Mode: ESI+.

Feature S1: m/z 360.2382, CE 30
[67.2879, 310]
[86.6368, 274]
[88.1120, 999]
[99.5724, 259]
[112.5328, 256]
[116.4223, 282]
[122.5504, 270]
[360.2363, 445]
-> Tentative composition C18H34NO6+. A better scan would help confirm this. Some main peaks are unassigned, so the spectrum may be mixed. The spectrum may be mixed. Retention time: 5.7 min.

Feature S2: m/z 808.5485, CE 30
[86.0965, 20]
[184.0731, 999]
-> Tentative composition C45H79NO9P+. Retention time: 5.8 min.
Peak assignments: 184.0731 = C5H15NO4P+

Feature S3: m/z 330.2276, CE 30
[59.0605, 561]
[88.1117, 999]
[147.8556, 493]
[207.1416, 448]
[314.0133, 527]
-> Tentative composition C17H32NO5+. A better scan would help confirm this. Some main peaks are unassigned, so the spectrum may be mixed. The spectrum may be mixed. Retention time: 5.8 min.

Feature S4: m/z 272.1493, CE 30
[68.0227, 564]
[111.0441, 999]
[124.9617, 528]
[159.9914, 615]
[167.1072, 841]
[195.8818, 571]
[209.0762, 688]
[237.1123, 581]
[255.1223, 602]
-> Tentative composition C13H22NO5+. Retention time: 5.8 min.
Peak assignments: 111.0441 = C6H7O2+ | 167.1072 = C10H15O2+ | 237.1123 = C13H17O4+ loss of H2O + NH3 | 255.1223 = C13H19O5+ loss of NH3

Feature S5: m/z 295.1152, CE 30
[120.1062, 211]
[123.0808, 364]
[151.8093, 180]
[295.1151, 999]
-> Ion formula C13H20NaO6+; adduct and structure open. This ion alone may not settle the call. The spectrum may be mixed. Retention time: 5.8 min.

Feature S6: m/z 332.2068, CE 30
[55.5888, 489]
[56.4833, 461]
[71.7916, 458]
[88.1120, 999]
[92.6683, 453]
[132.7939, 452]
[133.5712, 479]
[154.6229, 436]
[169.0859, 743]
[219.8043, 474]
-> Tentative composition C16H30NO6+. A better scan would help confirm this. Some main peaks are unassigned, so the spectrum may be mixed. Retention time: 5.8 min.

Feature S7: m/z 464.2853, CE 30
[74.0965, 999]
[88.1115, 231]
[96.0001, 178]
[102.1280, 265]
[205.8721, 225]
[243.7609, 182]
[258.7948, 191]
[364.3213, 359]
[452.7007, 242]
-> Tentative composition C22H42NO9+. This ion alone may not settle the call. Retention time: 5.8 min.
Peak assignments: 74.0965 = C4H12N+ | 88.1115 = C5H14N+ | 102.1280 = C6H16N+

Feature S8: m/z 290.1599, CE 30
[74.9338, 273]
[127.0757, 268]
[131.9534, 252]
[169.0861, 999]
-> Tentative composition C13H24NO6+. Retention time: 5.8 min.
Peak assignments: 127.0757 = C7H11O2+ | 169.0861 = C9H13O3+

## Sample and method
Sample origin: Caenorhabditis elegans
Mass spectrometer: Thermo Orbitrap ID-X Tribrid
Material: whole worms (day 1 adults)
Time: day 1 adult
Medium: NGM plates with OP50, 51 mM NaCl
Genotype: wild type
Method: positive mode lipidomics, C18
Run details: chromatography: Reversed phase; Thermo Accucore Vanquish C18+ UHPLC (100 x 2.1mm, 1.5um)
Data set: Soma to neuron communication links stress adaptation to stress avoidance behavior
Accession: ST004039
